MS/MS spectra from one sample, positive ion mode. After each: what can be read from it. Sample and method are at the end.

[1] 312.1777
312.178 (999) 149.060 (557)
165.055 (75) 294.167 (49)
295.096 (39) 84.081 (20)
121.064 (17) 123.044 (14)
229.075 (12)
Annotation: Ion formula probably C14H27NNaO5+. Another ion of the same compound would help confirm this. Estimated probability 0.79. RT = 180 s.
Fragment ions: 312.178: precursor; 294.167: C14H25NNaO4+; 165.055: C9H9O3+; 149.060: C9H9O2+

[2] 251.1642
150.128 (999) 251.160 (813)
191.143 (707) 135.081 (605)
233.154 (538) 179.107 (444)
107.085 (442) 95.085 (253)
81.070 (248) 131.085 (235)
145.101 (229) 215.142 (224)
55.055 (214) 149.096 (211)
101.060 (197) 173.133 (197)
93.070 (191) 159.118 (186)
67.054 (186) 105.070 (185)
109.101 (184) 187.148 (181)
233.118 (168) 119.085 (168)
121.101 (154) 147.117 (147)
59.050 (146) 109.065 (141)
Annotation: Ion C15H23O3+, likely [M+H]+ of C15H22O3; structure open. Estimated probability 0.72. RT = 177 s.
Fragment ions: 233.154: C15H21O2+; 215.142: C15H19O+; 191.143: C13H19O+; 187.148: C14H19+; 179.107: C11H15O2+; 173.133: C13H17+; 149.096: C10H13O+; 147.117: C11H15+; 145.101: C11H13+; 135.081: C9H11O+; 131.085: C10H11+; 121.101: C9H13+; 119.085: C9H11+; 109.101: C8H13+; 109.065: C7H9O+; 107.085: C8H11+; 105.070: C8H9+; 101.060: C5H9O2+; 95.085: C7H11+; 93.070: C7H9+; 81.070: C6H9+; 67.054: C5H7+; 59.050: C3H7O+; 55.055: C4H7+

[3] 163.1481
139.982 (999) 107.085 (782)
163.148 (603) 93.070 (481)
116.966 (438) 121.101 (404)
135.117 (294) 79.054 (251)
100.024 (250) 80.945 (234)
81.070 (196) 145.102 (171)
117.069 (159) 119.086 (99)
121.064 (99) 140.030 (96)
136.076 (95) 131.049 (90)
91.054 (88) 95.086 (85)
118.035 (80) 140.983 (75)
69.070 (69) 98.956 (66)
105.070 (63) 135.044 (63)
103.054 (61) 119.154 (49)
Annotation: Ion formula C12H19+; adduct and structure open. Estimated probability 0.96. RT = 176 s.
Fragment ions: 163.148: precursor; 135.117: C10H15+; 121.101: C9H13+; 119.086: C9H11+; 107.085: C8H11+; 105.070: C8H9+; 95.086: C7H11+; 93.070: C7H9+; 91.054: C7H7+; 81.070: C6H9+; 79.054: C6H7+; 69.070: C5H9+

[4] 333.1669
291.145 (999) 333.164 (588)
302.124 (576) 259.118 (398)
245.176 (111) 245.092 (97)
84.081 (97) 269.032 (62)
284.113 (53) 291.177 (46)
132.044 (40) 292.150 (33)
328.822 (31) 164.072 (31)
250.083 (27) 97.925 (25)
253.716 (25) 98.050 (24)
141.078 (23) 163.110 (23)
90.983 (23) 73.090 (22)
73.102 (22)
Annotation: Mass differences fit CH5N to 302.124. Low-mass fragments fit 84.081 C5H10N+. RT = 173 s

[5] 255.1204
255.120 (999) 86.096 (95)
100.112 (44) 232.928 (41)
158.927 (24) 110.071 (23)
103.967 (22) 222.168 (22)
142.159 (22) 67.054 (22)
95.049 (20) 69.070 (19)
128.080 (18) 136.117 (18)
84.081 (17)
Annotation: Low-mass fragments fit 110.071 C5H8N3+, 100.112 C6H14N+, 86.096 C5H12N+, 84.081 C5H10N+, 69.070 C5H9+, 67.054 C5H7+. RT = 177 s

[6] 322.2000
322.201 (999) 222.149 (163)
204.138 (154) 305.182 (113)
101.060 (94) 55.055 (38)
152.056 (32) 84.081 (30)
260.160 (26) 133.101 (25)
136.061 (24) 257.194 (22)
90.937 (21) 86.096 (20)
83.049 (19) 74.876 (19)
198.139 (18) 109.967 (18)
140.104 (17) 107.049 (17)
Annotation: Ion formula probably C18H28NO4+. This scan alone may not settle the call. Estimated probability 0.79. RT = 179 s.
Fragment ions: 322.201: precursor; 222.149: C13H20NO2+; 204.138: C13H18NO+; 198.139: C15H18+•; 133.101: C10H13+; 107.049: C7H7O+; 101.060: C5H9O2+; 86.096: C5H12N+; 84.081: C5H10N+; 83.049: C5H7O+; 55.055: C4H7+

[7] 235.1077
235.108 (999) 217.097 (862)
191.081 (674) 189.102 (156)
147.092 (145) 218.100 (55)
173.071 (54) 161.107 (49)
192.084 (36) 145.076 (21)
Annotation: Tentatively 4-(2-hydroxyethyl)-6,7-dimethyl-1H-quinoxaline-2,3-dione, Cc1cc2[nH]c(=O)c(=O)n(CCO)c2cc1C (C12H14N2O3, [M+H]+). Estimated probability 0.56. RT = 174 s.
Fragment ions: 235.108: precursor; 217.097: C12H13N2O2+; 191.081: C10H11N2O2+; 189.102: C11H13N2O+; 173.071: C10H9N2O+; 161.107: C10H13N2+; 147.092: C9H11N2+
Ranked candidates for C12H14N2O3 [M+H]+: 0.56 4-(2-hydroxyethyl)-6,7-dimethyl-1H-quinoxaline-2,3-dione, Cc1cc2[nH]c(=O)c(=O)n(CCO)c2cc1C; 0.44 none of these

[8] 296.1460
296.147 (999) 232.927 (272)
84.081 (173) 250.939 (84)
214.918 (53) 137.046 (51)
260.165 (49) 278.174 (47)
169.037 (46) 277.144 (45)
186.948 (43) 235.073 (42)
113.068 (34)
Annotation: Ion formula probably C19H22NS+. This scan alone may not settle the call. RT = 180 s

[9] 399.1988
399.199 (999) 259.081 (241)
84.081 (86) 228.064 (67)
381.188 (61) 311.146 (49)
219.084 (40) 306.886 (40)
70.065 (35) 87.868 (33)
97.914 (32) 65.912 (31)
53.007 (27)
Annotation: Mass differences fit H2O to 381.188. Low-mass fragments fit 84.081 C5H10N+, 70.065 C4H8N+. RT = 180 s

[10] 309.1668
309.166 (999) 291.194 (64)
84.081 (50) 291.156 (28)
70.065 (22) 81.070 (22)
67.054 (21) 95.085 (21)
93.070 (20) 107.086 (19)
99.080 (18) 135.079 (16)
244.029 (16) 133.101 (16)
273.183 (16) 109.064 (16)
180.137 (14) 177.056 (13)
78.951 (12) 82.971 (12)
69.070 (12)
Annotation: Mass differences fit H2O to 291.156. Low-mass fragments fit 133.101 C10H13+, 107.086 C8H11+, 99.080 C6H11O+, 95.085 C7H11+, 93.070 C7H9+, 84.081 C5H10N+, 81.070 C6H9+, 70.065 C4H8N+, 69.070 C5H9+, 67.054 C5H7+. RT = 177 s

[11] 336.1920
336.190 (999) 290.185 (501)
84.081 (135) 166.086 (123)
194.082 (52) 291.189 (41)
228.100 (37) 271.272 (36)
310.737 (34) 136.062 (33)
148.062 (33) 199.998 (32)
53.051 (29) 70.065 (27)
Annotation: Ion C17H26N3O4+, likely [M+H]+ of C17H25N3O4; structure open. This scan alone may not settle the call. Estimated probability 0.73. RT = 174 s.
Fragment ions: 336.190: precursor; 290.185: C16H24N3O2+; 194.082: C10H12NO3+; 166.086: C9H12NO2+; 84.081: C5H10N+; 70.065: C4H8N+
Ranked candidates for C17H25N3O4 [M+H]+: 0.42 Ile-Gly-Phe, CCC(C)C(N)C(=O)NCC(=O)NC(Cc1ccccc1)C(=O)O; 0.11 Leu-Gly-Phe, CC(C)CC(N)C(=O)NCC(=O)NC(Cc1ccccc1)C(=O)O; 0.47 none of these

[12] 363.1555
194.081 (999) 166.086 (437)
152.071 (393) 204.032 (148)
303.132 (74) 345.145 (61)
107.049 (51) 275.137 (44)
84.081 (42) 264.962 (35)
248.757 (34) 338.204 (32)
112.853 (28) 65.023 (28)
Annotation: Ion formula probably C18H23N2O6+. Estimated probability 0.50. RT = 175 s.
Fragment ions: 345.145: C18H21N2O5+; 194.081: C10H12NO3+; 166.086: C9H12NO2+; 152.071: C8H10NO2+; 107.049: C7H7O+; 84.081: C5H10N+

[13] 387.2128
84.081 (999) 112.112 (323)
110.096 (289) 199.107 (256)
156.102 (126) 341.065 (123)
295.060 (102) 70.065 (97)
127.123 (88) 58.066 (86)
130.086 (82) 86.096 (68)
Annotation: Low-mass fragments fit 156.102 C8H14NO2+, 130.086 C6H12NO2+, 127.123 C7H15N2+, 112.112 C7H14N+, 110.096 C7H12N+, 86.096 C5H12N+, 84.081 C5H10N+, 70.065 C4H8N+, 58.066 C3H8N+. Formula candidates: C18H31N2O7+ 0.29. RT = 180 s

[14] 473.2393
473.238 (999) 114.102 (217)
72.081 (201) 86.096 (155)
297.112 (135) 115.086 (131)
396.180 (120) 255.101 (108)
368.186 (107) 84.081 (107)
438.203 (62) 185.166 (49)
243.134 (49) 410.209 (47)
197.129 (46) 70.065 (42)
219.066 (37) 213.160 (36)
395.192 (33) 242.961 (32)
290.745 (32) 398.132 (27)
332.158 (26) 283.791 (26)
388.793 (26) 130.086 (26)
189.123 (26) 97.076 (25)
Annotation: Ion formula probably C24H33N4O6+. This scan alone may not settle the call. Estimated probability 0.70. RT = 176 s.
Fragment ions: 473.238: precursor; 438.203: C24H28N3O5+; 410.209: C23H28N3O4+; 396.180: C23H26NO5+; 395.192: C18H27N4O6+; 368.186: C22H26NO4+; 297.112: C18H17O4+; 255.101: C16H15O3+; 243.134: C11H19N2O4+; 213.160: C11H21N2O2+; 197.129: C10H17N2O2+; 189.123: C8H17N2O3+; 130.086: C6H12NO2+; 115.086: C5H11N2O+; 114.102: C5H12N3+; 97.076: C5H9N2+; 86.096: C5H12N+; 84.081: C5H10N+; 72.081: C4H10N+; 70.065: C4H8N+

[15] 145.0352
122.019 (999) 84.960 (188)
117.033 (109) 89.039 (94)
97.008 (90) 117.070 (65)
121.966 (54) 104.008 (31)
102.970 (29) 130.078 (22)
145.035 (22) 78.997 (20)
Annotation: Not annotated. RT = 174 s

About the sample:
Species: Mus musculus
MS platform: Q Exactive
Preparation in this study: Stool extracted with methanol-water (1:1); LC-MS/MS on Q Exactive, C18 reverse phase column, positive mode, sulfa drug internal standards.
Time: pre sleep deprivation
Method: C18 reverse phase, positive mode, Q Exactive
Latitude and longitude as deposited: 42.06 N, 87.67 W
Strain: C57BL/6N
Treatment: MV
Sleep: sleep deprivation
Material: stool
Extract: methanol-water (1:1)
Study: ONR Primary - Stool
